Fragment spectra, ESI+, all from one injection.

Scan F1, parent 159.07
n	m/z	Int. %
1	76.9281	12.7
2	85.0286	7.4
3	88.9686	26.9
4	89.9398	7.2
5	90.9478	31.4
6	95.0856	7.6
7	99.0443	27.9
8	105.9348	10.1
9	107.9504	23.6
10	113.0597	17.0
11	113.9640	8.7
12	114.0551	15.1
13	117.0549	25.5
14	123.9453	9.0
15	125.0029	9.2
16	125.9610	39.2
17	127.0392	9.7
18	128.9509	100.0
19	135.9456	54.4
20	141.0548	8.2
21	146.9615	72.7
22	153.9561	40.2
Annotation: Likely inorganic or metal-containing ion. A better scan would help confirm this. Eluted at 3.1 min.

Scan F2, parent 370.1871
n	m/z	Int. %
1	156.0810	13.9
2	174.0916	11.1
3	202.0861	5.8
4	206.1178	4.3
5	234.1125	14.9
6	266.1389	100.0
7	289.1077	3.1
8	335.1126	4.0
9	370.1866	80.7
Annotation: Fragments with one fitting formula: 156.0810 C11H10N+. Eluted at 3.3 min.

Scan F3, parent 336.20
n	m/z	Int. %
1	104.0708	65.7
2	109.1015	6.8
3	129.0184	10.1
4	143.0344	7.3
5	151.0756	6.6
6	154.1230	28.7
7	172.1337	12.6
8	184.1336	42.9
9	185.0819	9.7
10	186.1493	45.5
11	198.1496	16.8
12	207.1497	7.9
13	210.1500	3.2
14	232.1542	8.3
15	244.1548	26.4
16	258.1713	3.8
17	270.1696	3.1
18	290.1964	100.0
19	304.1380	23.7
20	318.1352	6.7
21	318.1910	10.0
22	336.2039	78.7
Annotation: Fragments with one fitting formula: 172.1337 C9H18NO2+, 154.1230 C9H16NO+, 151.0756 C9H11O2+, 129.0184 C5H5O4+, 109.1015 C8H13+, 104.0708 C4H10NO2+. Eluted at 3.8 min.

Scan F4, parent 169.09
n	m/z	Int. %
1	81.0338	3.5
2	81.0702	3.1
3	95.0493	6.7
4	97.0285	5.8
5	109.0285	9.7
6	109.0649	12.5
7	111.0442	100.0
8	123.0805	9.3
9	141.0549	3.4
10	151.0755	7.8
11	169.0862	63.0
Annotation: Not annotated. Eluted at 3.2 min.

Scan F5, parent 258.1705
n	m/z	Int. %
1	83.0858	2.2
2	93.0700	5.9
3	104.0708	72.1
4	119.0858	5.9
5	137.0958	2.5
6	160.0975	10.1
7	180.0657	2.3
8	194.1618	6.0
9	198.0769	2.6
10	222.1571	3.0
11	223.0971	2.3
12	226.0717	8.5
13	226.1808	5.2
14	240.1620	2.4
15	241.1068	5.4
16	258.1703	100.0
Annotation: Fragments with one fitting formula: 160.0975 C7H14NO3+, 104.0708 C4H10NO2+, 93.0700 C7H9+. Eluted at 3.8 min.

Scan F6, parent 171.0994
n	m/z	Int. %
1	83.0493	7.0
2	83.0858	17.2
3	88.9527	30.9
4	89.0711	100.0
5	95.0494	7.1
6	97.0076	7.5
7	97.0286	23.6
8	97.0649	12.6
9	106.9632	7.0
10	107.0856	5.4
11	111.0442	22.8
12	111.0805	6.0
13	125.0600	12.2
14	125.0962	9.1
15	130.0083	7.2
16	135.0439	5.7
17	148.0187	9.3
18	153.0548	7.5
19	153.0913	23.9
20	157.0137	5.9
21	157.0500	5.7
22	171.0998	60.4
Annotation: Fragments with one fitting formula: 125.0600 C7H9O2+, 111.0442 C6H7O2+, 97.0649 C6H9O+, 97.0286 C5H5O2+, 95.0494 C6H7O+. Eluted at 3.2 min.

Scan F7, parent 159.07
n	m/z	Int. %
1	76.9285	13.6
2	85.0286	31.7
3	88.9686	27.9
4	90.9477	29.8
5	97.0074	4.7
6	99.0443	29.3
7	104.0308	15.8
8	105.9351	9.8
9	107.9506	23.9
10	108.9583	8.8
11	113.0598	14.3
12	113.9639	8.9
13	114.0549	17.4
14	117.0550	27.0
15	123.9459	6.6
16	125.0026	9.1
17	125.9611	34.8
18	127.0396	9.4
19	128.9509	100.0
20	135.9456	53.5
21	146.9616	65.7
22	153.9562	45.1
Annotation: Likely inorganic or metal-containing ion. A better scan would help confirm this. Eluted at 3.3 min.

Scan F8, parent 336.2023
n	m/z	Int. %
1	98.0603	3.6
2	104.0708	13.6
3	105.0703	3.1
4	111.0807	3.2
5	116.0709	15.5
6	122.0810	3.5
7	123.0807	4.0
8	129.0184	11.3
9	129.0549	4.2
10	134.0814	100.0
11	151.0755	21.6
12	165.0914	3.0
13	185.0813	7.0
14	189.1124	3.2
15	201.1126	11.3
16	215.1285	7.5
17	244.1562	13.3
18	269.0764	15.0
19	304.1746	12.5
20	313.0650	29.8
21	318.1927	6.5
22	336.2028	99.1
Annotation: Fragments with one fitting formula: 134.0814 C5H12NO3+, 129.0184 C5H5O4+, 116.0709 C5H10NO2+, 104.0708 C4H10NO2+. Eluted at 4.0 min.

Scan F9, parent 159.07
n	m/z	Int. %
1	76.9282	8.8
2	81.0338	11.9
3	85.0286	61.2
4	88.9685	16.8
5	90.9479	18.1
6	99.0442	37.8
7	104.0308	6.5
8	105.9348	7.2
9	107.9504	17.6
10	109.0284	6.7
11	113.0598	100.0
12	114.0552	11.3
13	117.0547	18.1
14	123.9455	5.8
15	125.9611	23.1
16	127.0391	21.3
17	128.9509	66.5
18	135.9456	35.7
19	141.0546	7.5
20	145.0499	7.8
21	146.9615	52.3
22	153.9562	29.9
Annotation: Likely inorganic or metal-containing ion. A better scan would help confirm this. Eluted at 3.4 min.

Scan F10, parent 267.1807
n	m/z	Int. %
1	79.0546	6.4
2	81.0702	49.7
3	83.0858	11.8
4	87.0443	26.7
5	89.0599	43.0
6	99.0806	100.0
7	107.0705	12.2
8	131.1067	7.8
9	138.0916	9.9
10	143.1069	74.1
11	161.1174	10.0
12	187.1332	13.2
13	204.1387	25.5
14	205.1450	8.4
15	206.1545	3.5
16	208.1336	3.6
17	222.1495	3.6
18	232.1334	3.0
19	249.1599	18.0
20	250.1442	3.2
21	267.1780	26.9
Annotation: Fragments with one fitting formula: 161.1174 C8H17O3+, 138.0916 C8H12NO+, 131.1067 C7H15O2+, 107.0705 C4H11O3+, 89.0599 C4H9O2+. Eluted at 3.7 min.

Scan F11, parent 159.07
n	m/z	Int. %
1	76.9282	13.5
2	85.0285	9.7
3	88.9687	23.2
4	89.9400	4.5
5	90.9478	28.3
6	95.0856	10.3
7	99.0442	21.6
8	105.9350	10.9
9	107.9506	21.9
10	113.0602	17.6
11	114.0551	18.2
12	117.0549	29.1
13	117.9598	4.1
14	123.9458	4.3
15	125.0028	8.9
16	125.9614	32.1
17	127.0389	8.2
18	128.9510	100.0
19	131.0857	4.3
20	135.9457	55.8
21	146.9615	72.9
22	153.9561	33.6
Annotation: Likely inorganic or metal-containing ion. A better scan would help confirm this. Eluted at 3.6 min.

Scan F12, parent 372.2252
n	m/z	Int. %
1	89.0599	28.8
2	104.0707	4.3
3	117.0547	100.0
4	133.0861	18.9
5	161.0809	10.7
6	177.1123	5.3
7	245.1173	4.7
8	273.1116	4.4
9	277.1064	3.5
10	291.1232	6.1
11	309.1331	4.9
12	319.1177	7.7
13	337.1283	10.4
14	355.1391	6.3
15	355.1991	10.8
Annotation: Fragments with one fitting formula: 161.0809 C7H13O4+, 133.0861 C6H13O3+, 117.0547 C5H9O3+, 89.0599 C4H9O2+. Eluted at 4.1 min.

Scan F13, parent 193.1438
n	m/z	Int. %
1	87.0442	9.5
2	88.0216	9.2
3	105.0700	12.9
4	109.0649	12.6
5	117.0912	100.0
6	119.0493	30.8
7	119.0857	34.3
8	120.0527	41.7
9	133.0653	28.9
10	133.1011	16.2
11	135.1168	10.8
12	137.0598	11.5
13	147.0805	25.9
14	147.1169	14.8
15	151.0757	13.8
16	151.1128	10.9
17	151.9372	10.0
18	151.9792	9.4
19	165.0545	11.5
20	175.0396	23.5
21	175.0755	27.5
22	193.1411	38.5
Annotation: Fragments with one fitting formula: 117.0912 C6H13O2+. Eluted at 3.3 min.

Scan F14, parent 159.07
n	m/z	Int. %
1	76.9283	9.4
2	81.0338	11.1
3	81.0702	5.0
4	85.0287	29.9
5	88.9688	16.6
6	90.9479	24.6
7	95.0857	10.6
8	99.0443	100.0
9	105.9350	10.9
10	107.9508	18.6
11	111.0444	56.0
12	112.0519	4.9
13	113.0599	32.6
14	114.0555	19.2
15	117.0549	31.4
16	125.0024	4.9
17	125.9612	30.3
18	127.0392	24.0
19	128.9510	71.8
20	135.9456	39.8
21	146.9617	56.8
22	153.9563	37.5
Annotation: Likely inorganic or metal-containing ion. A better scan would help confirm this. Eluted at 3.9 min.

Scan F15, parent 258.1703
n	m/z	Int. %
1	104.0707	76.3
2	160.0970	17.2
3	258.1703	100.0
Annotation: Fragments with one fitting formula: 160.0970 C7H14NO3+, 104.0707 C4H10NO2+. Eluted at 3.3 min.

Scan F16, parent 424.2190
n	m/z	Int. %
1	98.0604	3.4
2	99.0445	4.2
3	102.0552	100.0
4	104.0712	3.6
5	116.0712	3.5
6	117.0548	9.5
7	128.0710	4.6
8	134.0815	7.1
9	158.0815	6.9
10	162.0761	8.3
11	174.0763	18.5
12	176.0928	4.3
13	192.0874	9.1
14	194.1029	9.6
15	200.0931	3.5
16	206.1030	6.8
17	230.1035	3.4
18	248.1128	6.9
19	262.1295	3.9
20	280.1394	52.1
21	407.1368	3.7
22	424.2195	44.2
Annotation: Fragments with one fitting formula: 174.0763 C7H12NO4+, 162.0761 C6H12NO4+, 158.0815 C7H12NO3+, 134.0815 C5H12NO3+, 117.0548 C5H9O3+, 102.0552 C4H8NO2+. Eluted at 3.6 min.

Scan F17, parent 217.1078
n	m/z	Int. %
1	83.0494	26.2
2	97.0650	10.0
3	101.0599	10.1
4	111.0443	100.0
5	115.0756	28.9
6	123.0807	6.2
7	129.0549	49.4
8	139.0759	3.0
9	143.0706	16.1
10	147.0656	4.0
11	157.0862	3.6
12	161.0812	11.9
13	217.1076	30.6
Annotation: Fragments with one fitting formula: 161.0812 C7H13O4+, 143.0706 C7H11O3+, 129.0549 C6H9O3+, 123.0807 C8H11O+, 115.0756 C6H11O2+, 111.0443 C6H7O2+, 101.0599 C5H9O2+, 97.0650 C6H9O+, 83.0494 C5H7O+. Eluted at 3.8 min.

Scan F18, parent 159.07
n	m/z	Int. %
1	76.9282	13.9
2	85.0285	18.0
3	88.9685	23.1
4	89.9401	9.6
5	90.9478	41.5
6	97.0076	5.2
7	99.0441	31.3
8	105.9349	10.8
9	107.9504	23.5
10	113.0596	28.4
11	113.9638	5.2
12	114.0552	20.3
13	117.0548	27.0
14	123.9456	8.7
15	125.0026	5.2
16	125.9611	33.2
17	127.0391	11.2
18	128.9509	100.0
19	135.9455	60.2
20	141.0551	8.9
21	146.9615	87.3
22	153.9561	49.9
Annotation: Likely inorganic or metal-containing ion. A better scan would help confirm this. Eluted at 3.5 min.

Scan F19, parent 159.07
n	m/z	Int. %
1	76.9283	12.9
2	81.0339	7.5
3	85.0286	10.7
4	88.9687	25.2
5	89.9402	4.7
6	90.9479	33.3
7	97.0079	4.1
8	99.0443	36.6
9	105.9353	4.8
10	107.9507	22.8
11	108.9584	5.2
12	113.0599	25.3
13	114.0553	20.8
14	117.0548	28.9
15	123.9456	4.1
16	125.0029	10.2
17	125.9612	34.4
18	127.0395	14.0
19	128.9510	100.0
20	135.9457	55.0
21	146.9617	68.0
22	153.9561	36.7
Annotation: Likely inorganic or metal-containing ion. A better scan would help confirm this. Eluted at 3.7 min.

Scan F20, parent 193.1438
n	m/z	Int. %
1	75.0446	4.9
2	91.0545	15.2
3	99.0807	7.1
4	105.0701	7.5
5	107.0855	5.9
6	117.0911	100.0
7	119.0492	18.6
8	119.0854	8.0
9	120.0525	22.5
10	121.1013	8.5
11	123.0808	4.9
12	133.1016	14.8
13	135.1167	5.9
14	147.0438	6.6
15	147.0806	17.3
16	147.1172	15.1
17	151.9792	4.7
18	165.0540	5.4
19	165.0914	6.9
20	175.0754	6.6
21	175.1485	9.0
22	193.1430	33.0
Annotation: Fragments with one fitting formula: 117.0911 C6H13O2+. Eluted at 3.4 min.

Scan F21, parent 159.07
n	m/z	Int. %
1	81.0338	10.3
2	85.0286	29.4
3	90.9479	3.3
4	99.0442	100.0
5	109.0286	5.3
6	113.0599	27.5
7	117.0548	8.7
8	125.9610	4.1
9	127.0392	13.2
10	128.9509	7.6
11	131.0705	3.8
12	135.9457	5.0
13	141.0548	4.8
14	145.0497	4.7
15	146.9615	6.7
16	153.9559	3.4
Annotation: Likely inorganic or metal-containing ion. A better scan would help confirm this. Eluted at 3.8 min.

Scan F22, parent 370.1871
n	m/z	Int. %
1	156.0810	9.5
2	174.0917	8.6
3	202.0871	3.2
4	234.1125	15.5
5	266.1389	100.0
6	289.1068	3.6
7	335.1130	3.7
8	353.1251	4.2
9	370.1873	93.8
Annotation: Fragments with one fitting formula: 156.0810 C11H10N+. Eluted at 3.4 min.

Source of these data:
Source given for the study: environmental samples
Mass spectrometer: Q Exactive
Material: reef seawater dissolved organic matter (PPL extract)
Extract: solid-phase extraction (PPL)
Setting: coral reef, Moorea
Data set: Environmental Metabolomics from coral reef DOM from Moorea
